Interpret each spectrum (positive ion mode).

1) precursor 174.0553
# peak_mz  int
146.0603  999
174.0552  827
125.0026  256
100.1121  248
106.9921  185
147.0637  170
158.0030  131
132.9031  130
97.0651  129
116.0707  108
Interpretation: Best ion formula, uncertain: C10H8NO2+. This spectrum alone may not be enough to confirm it. RT = 82 s

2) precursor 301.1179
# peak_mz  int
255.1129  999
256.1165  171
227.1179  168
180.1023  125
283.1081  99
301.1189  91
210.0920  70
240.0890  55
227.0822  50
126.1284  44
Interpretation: Likely formula C16H16N2O4 ([M+H]+, ion C16H17N2O4+). RT = 192 s.
Annotated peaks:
  301.1189 = precursor
  283.1081 = C16H15N2O3+ (H2O lost)
  255.1129 = C15H15N2O2+ (CH2O2 lost)
  227.1179 = C14H15N2O+ (C2H2O3 lost)
  227.0822 = C13H11N2O2+ (C3H6O2 lost)
  210.0920 = C14H12NO+ (C2H5NO3 lost)
  180.1023 = C10H14NO2+
Possible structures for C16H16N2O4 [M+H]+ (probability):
  0.05 C=CC1=C(C)C(=CC2=C(C)C(=CCC(=O)O)C(=O)N2)NC1=O (in silico)
  0.05 C=CC1=C(C)C(=O)NC1=CC1=C(C)C(=CCC(=O)O)C(=O)N1 (in silico)
  0.90 something else

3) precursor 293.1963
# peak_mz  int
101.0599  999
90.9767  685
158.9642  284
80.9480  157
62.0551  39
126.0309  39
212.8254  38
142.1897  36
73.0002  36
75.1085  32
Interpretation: Likely formula C14H28O6 ([M+H]+, ion C14H29O6+). Much of the strong signal is not assigned to this ion. RT = 203 s

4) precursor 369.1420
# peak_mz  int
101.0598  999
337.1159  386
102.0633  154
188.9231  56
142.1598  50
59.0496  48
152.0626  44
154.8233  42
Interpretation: Likely formula C18H22N2O5 ([M+Na]+, ion C18H22N2NaO5+). This ion alone may not settle the call. RT = 225 s.
Annotated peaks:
  337.1159 = C17H18N2NaO4+ (CH4O lost)
  101.0598 = C5H9O2+
  59.0496 = C3H7O+

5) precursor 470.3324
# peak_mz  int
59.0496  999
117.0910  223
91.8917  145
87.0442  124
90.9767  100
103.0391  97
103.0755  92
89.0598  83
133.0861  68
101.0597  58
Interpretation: By mass alone: 133.0861 C6H13O3+, 117.0910 C6H13O2+, 103.0755 C5H11O2+, 103.0391 C4H7O3+, 101.0597 C5H9O2+, 89.0598 C4H9O2+, 87.0442 C4H7O2+, 59.0496 C3H7O+. Tentative formulas, best first: C22H48NO9+ (score 0.20, explains 60%). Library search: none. RT = 256 s

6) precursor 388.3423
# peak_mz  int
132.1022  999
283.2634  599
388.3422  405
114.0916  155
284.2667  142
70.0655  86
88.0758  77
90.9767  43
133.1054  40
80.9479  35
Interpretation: [M+H]+ of C22H45NO4; probably 2-[bis(2-hydroxyethyl)amino]ethyl hexadecanoate, CCCCCCCCCCCCCCCC(=O)OCCN(CCO)CCO or a near isomer. Likely class: Fatty Acyls. RT = 321 s.
Annotated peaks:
  388.3422 = precursor
  283.2634 = C18H35O2+
  132.1022 = C6H14NO2+
  114.0916 = C6H12NO+
  88.0758 = C4H10NO+
  70.0655 = C4H8N+
Possible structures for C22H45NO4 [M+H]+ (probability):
  0.70 2-[bis(2-hydroxyethyl)amino]ethyl hexadecanoate, CCCCCCCCCCCCCCCC(=O)OCCN(CCO)CCO
  0.30 something else

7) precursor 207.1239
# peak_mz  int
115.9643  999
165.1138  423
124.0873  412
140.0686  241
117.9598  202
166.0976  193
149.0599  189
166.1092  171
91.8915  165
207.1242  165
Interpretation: Best ion formula, uncertain: C10H15N4O+. RT = 496 s.
Annotated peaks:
  207.1242 = precursor
  166.0976 = C8H12N3O+ (C2H3N lost)
  165.1138 = C8H13N4+ (C2H2O lost)
  140.0686 = C5H8N4O+•
  124.0873 = C6H10N3+ (C4H5NO lost)

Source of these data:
Organism: Homo sapiens
MS platform: Q Exactive
Sample: material: serum
Data set: U19 T1000 Serum Untargeted Metabolomics
